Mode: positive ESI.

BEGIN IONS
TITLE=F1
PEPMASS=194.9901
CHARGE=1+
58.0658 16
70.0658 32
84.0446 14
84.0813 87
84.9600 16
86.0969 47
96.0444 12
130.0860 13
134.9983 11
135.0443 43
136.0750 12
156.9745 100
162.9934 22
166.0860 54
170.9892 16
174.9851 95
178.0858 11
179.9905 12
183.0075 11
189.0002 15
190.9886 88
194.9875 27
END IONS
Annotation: Precursor loses HF to 174.9851. Formula: undetermined. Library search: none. Retention time: 15 s.

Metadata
Source: Rattus norvegicus
Mass spectrometer: Q Exactive
This injection: latitude and longitude as deposited: 42.06 N, 87.67 W; treatment: prebiotic diet (GOS and polydextrose); time: time point 1; method: C18 reverse phase, positive mode, Q Exactive; strain: Sprague Dawley; extract: methanol-water methanol-water (1:1); material: feces
Project: ONR Primary - Stool and Plasma
Keywords: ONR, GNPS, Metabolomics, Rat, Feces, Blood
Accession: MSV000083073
